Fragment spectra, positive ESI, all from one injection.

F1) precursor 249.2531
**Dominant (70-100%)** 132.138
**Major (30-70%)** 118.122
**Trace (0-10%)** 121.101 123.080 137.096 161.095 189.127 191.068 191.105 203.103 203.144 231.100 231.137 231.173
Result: Small ions: 132.138 C7H18NO+, 118.122 C6H16NO+. No formula scored well. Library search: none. Retention time: 29.9 min.

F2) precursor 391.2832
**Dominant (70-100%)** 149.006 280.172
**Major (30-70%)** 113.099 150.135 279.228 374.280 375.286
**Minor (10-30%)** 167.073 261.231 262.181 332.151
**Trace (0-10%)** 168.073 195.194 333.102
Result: The ion is C24H39O4+. This scan alone may not settle the call. Some main peaks are unassigned, so the spectrum may be mixed. Retention time: 30.0 min.

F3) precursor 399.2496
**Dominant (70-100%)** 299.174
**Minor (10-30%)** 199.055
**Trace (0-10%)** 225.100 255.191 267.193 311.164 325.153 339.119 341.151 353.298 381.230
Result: The ion is C18H40O7P+. This scan alone may not settle the call. Some main peaks are unassigned, so the spectrum may be mixed. Retention time: 30.0 min.

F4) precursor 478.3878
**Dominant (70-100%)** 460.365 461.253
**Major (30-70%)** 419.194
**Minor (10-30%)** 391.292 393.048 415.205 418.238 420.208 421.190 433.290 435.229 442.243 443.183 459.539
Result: Best ion formula, uncertain: C29H52NO4+. This scan alone may not settle the call. Retention time: 30.0 min.

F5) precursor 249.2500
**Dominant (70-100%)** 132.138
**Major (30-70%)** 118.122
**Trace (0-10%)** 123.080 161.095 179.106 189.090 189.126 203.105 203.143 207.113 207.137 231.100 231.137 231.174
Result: No formula scored well. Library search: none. Retention time: 30.1 min.

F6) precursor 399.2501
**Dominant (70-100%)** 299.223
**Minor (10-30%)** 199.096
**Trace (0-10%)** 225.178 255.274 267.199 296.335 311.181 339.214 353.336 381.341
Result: The ion is C18H40O7P+. This scan alone may not settle the call. Retention time: 30.1 min.

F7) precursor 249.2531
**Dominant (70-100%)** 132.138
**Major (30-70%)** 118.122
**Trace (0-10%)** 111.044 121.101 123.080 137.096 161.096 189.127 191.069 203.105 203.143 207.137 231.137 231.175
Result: Small ions: 132.138 C7H18NO+, 118.122 C6H16NO+. No formula scored well. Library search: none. Retention time: 30.2 min.

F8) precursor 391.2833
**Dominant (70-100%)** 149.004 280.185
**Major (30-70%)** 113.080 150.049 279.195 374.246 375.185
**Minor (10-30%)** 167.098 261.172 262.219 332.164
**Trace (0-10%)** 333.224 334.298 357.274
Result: The ion is C24H39O4+. This scan alone may not settle the call. Retention time: 30.3 min.

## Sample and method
Mass spectrometer: LTQ Velos ETD
Study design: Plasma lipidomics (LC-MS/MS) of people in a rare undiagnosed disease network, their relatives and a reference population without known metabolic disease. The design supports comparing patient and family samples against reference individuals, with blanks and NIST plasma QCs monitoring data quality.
Run type: blank
Method: LC-MS/MS lipidomics positive mode
Study: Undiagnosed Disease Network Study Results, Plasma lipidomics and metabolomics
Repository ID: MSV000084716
